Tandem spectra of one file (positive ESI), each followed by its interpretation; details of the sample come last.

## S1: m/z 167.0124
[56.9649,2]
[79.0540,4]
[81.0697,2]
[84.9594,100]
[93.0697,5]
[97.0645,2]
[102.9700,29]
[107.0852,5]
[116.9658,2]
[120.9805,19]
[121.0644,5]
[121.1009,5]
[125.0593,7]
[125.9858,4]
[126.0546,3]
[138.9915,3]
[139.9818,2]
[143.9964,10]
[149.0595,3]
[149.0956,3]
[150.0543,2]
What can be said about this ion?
Likely inorganic or metal-containing ion. Observed at 1.0 min.

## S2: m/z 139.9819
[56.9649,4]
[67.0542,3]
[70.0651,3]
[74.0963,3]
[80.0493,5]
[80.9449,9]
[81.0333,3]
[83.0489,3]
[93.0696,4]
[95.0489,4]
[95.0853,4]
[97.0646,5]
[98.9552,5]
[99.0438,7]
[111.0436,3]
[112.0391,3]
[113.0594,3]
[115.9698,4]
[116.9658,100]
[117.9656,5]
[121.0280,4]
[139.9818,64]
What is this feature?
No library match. No confident formula. Observed at 1.0 min.

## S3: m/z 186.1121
[57.0700,100] <C4H9+>
[67.0542,13] <C5H7+>
[70.0650,77] <C4H8N+>
[79.0540,10] <C6H7+>
[81.0697,49] <C6H9+>
[85.0282,55] <C4H5O2+>
[85.0645,11] <C5H9O+>
[93.0697,13] <C7H9+ (loss of C2H7NO3)>
[95.0853,8] <C7H11+ (loss of C2H5NO3)>
[102.0547,84] <C4H8NO2+ (loss of C5H8O)>
[102.0911,93] <C5H12NO+ (loss of C4H4O2)>
[116.0703,23] <C5H10NO2+ (loss of C4H6O)>
[121.1008,37]
[122.1040,7]
[123.0800,8] <C8H11O+ (loss of CH5NO2)>
[123.1164,13]
[125.0595,12] <C7H9O2+ (loss of C2H7NO)>
[139.0750,8] <C8H11O2+ (loss of CH5NO)>
[140.0698,43] <C7H10NO2+ (loss of C2H6O)>
[140.0787,7]
[149.0957,9]
[167.1060,21]
Annotation?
Ion C9H16NO3+, likely [M+H]+ of C9H15NO3; structure open. Observed at 1.0 min.

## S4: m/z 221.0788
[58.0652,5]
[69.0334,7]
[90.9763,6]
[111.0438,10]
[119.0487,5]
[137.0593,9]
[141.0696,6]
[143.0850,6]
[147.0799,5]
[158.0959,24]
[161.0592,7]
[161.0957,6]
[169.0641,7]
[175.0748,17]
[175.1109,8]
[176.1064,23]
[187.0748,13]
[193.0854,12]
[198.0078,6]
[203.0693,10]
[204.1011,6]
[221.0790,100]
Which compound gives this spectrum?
Ion formula probably C10H14NaO4+. A better scan would help confirm this. Observed at 1.0 min.

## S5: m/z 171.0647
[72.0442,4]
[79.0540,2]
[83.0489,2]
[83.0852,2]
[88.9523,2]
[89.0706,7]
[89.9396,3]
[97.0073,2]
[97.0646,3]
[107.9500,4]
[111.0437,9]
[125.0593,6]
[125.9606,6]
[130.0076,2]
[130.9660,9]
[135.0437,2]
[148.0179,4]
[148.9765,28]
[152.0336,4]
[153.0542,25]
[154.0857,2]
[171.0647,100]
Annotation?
Ion C8H11O4+, likely [M+H]+ of C8H10O4; structure open. Observed at 1.0 min.

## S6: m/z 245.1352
[57.0701,3]
[70.0650,2]
[95.0854,2]
[139.0748,5]
[151.0722,39]
[163.0721,14] <C6H7N6+ (loss of C2H10O3)>
[165.0879,100] <C6H9N6+ (loss of C2H8O3)>
[166.0921,3]
[176.9711,4]
[181.0833,17] <C6H9N6O+ (loss of C2H8O2)>
[183.0986,4] <C6H11N6O+ (loss of C2H6O2)>
[195.0984,67] <C7H11N6O+ (loss of CH6O2)>
[196.1017,2]
[199.0952,25]
[200.0992,6]
[204.9277,4]
[213.1086,6] <C7H13N6O2+ (loss of CH4O)>
[227.1245,18] <C8H15N6O2+ (loss of H2O)>
What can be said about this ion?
Ion formula probably C8H17N6O3+. Observed at 1.0 min.
Chance of each structure for C8H16N6O3 [M+H]+: COCNc1nc(NCO)nc(NCOC)n1, p=30%; COCN(COC)c1nc(N)nc(NCO)n1, p=18%; other, p=52%

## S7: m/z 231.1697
[55.0544,4] <C4H7+>
[57.0700,3]
[72.0806,100] <C4H10N+>
[81.0333,7] <C5H5O+>
[86.0962,9] <C5H12N+>
[95.0489,2]
[111.0438,3]
[116.0702,5] <C5H10NO2+>
[117.0737,3]
[132.1019,4] <C6H14NO2+ (loss of C5H9NO)>
[139.0742,2]
[143.0853,2]
[151.0724,20]
[153.0544,2]
[157.1007,2]
[175.0753,5]
[179.0697,3]
[181.0832,3]
[185.1324,2]
[190.0826,4]
[203.0695,7]
[231.1712,9] <C11H23N2O3+ precursor>
Identity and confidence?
Ion C11H23N2O3+, likely [M+H]+ of C11H22N2O3; structure open. Observed at 1.0 min.
Chance of each structure for C11H22N2O3 [M+H]+: Valylleucine, CC(C)CC(NC(=O)C(N)C(C)C)C(=O)O, p=14%; ValylIsoleucine, CCC(C)C(NC(=O)C(N)C(C)C)C(=O)O, p=6%; other, p=80%

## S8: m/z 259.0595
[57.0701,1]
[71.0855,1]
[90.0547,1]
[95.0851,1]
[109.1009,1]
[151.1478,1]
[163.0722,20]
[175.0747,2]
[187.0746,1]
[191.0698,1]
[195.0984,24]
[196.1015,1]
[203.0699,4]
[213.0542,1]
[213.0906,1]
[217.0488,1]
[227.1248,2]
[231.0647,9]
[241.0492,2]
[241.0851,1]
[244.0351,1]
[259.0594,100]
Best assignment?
The ion is C14H11O5+. A better scan would help confirm this. Observed at 1.1 min.

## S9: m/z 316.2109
[57.0700,3]
[81.0697,2]
[84.0806,4] <C5H10N+>
[85.0645,8] <C5H9O+>
[99.0438,3]
[102.0911,10] <C5H12NO+>
[115.0386,6] <C5H7O3+>
[116.1066,2]
[123.1165,7] <C9H15+>
[128.0703,2]
[144.0650,3]
[159.0647,23] <C7H11O4+>
[176.0912,27] <C7H14NO4+>
[216.1224,100] <C10H18NO4+>
[217.1258,6]
[260.1488,2]
[316.2107,89] <C16H30NO5+ precursor>
Annotation?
Tentatively COC(=O)CCC(=O)OCCN1C(C)(C)CC(O)CC1(C)C (C16H29NO5, [M+H]+). Observed at 1.1 min.
Chance of each structure for C16H29NO5 [M+H]+: COC(=O)CCC(=O)OCCN1C(C)(C)CC(O)CC1(C)C, p=66%; C=C(CC(=O)OC)OOCCN1C(C)(C)CC(O)CC1(C)C, p=6%; COC(=O)CCC(=O)OCCN1C(C)(C)CCC(O)C1(C)C, p=3%; other, p=25%

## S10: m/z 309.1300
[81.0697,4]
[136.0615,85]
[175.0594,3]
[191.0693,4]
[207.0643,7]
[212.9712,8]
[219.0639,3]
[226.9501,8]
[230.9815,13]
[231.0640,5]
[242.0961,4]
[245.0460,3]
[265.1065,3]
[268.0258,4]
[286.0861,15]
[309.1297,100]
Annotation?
Ion formula probably C14H22NaO6+. A better scan would help confirm this. Much of the strong signal is not assigned to this ion. Observed at 1.1 min.

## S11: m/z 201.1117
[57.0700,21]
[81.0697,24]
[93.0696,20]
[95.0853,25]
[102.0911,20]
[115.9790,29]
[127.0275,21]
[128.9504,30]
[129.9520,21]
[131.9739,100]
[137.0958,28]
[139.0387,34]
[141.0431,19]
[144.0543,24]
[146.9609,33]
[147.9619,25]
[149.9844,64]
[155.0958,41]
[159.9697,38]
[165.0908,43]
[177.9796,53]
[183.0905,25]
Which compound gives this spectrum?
Ion C10H17O4+, likely [M+H]+ of C10H16O4; structure open. Much of the strong signal is not assigned to this ion. Observed at 1.1 min.

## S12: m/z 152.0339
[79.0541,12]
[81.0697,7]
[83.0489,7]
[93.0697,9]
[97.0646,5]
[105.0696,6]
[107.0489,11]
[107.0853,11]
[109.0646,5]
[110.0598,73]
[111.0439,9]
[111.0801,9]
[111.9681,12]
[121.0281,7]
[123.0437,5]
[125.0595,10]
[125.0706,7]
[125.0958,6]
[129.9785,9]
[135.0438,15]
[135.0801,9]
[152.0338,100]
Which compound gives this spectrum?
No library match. No confident formula. Observed at 1.1 min.

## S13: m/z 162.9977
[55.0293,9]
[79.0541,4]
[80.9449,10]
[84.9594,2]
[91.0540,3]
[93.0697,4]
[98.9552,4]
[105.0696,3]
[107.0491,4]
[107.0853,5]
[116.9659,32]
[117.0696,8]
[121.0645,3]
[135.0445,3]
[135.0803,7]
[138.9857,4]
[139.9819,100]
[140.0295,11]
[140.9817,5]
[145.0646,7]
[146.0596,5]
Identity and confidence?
Likely inorganic or metal-containing ion. A better scan would help confirm this. Observed at 1.1 min.

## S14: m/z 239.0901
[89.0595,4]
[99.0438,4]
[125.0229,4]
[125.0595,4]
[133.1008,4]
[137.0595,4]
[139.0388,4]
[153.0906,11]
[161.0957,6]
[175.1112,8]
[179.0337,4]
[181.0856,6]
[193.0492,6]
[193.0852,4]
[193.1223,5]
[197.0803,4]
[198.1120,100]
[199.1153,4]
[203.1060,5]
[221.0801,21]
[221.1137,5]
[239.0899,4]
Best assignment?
Ion C12H15O5+, likely [M+H]+ of C12H14O5; structure open. Much of the strong signal is not assigned to this ion. Observed at 1.1 min.

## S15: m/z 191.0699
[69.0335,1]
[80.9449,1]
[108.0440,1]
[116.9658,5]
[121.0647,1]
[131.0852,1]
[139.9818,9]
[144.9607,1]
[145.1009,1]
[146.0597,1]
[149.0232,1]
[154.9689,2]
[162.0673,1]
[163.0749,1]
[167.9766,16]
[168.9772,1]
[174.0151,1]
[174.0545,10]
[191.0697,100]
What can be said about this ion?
Ion formula probably C11H11O3+. A better scan would help confirm this. Observed at 1.1 min.

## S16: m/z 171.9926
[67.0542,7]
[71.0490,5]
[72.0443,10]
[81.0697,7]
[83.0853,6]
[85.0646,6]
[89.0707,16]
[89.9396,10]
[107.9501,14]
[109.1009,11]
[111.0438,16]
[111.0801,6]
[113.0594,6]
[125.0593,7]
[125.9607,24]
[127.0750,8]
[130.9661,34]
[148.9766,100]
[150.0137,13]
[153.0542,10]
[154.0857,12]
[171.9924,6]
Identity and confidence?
Likely inorganic or metal-containing ion. Observed at 1.1 min.

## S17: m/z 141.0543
[67.0178,10] <C4H3O+ (loss of C3H6O2)>
[67.0542,7] <C5H7+ (loss of C2H2O3)>
[68.0494,5]
[71.0490,8] <C4H7O+ (loss of C3H2O2)>
[72.0807,14]
[80.0493,5]
[81.0333,16] <C5H5O+ (loss of C2H4O2)>
[81.0697,7]
[85.0646,9] <C5H9O+ (loss of C2O2)>
[95.0489,10] <C6H7O+ (loss of CH2O2)>
[95.0853,15]
[97.0647,5] <C6H9O+ (loss of CO2)>
[99.0438,83] <C5H7O2+ (loss of C2H2O)>
[113.0594,43] <C6H9O2+ (loss of CO)>
[113.9634,9]
[116.9658,30]
[117.9658,11]
[118.9624,10]
[123.0437,12] <C7H7O2+ (loss of H2O)>
[123.0800,4]
[131.9739,6]
[141.0543,100] <C7H9O3+ precursor>
What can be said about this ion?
Ion C7H9O3+, likely [M+H]+ of C7H8O3; structure open. Observed at 1.2 min.
Chance of each structure for C7H8O3 [M+H]+: 2-acetyl-3-hydroxycyclopent-2-en-1-one, CC(=O)C1=C(O)CCC1=O, p=11%; 2-acetylcyclopentane-1,3-dione, CC(=O)C1C(=O)CCC1=O, p=10%; 4-acetyl-5-methylfuran-3-one, CC(=O)C1=C(C)OCC1=O, p=6%; other, p=73%

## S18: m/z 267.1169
[57.0700,3]
[69.0698,2]
[81.0696,4]
[95.0853,4]
[109.1005,3]
[136.0617,11] <C5H6N5+>
[139.0378,2]
[173.0535,4]
[175.0697,6]
[203.0220,3]
[205.0804,100] <C6H10N6NaO+ (loss of C2H6O2)>
[206.0832,3]
[216.8897,3]
[221.0331,3]
[234.9014,2]
[237.1066,17] <C7H14N6NaO2+ (loss of CH2O)>
[244.8853,7]
[245.0468,3]
[249.0730,3]
[267.1168,6] <C8H16N6NaO3+ precursor>
Best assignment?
Ion C8H16N6NaO3+, likely [M+Na]+ of C8H16N6O3; structure open. A better scan would help confirm this. Observed at 1.2 min.
Chance of each structure for C8H16N6O3 [M+Na]+: COCN(COC)c1nc(N)nc(NCO)n1, p=34%; COCNc1nc(NCO)nc(NCOC)n1, p=7%; COCNc1nc(N)nc(N(CO)COC)n1, p=4%; other, p=55%

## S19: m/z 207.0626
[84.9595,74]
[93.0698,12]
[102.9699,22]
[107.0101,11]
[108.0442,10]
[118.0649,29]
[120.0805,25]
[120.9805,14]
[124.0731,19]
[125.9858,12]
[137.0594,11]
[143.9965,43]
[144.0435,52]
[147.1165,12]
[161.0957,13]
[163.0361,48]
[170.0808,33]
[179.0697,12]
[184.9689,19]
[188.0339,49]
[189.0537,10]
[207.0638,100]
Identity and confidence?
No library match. No confident formula. Small ions: 93.0698 C7H9+. Observed at 1.2 min.

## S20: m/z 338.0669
[118.0648,4]
[130.0652,4]
[146.0598,6] <C9H8NO+>
[158.0596,11] <C10H8NO+>
[163.0861,6] <C9H11N2O+>
[175.0863,5] <C10H11N2O+>
[176.0702,9] <C10H10NO2+>
[184.1691,20]
[206.0359,6] <C11H9ClNO+>
[212.9712,6] <C6H7Cl2O4+>
[219.0313,7] <C11H8ClN2O+>
[226.9505,8]
[240.9662,21]
[255.0080,8] <C11H9Cl2N2O+ (loss of CH9NO3)>
[258.9765,4]
[269.0690,5] <C12H14ClN2O3+ (loss of H4ClNO)>
[273.0185,100] <C11H11Cl2N2O2+ (loss of CH7NO2)>
[274.0219,6]
[285.0184,67] <C12H11Cl2N2O2+ (loss of 2 H2O + NH3)>
[286.0216,6]
[303.0288,15] <C12H13Cl2N2O3+ (loss of H2O + NH3)>
[315.0732,4]
Identity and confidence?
Ion C12H18Cl2N3O4+, likely [M+NH4]+ of C12H14Cl2N2O4; structure open. Observed at 1.2 min.
Chance of each structure for C12H14Cl2N2O4 [M+NH4]+: NC(=O)c1ccc(C(O)C(CO)NC(=O)C(Cl)Cl)cc1, p=18%; O=CNc1ccc(C(O)C(CO)NC(=O)C(Cl)Cl)cc1 (in silico), p=12%; other, p=70%

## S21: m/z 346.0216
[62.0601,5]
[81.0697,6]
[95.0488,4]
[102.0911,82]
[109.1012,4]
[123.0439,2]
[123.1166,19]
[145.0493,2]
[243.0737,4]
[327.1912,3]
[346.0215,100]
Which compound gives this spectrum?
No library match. No confident formula. Small ions: 123.1166 C9H15+, 102.0911 C5H12NO+, 81.0697 C6H9+, 62.0601 C2H8NO+. Observed at 1.2 min.

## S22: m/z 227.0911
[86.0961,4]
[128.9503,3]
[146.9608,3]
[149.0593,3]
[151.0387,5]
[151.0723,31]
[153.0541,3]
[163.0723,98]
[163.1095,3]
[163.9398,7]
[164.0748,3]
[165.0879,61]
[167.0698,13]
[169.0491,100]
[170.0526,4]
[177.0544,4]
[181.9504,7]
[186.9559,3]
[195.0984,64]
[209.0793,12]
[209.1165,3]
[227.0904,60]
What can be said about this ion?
The ion is C11H15O5+. A better scan would help confirm this. Much of the strong signal is not assigned to this ion. Observed at 1.2 min.

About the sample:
Organism or sample type: Alternaria
MS platform: Q Exactive
Study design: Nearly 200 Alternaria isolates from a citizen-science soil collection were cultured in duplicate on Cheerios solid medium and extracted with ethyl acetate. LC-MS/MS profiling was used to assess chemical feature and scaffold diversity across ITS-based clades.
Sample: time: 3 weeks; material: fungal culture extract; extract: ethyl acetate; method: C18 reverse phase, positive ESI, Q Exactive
Project: Chemical and Genetic Fungal Diversity
MassIVE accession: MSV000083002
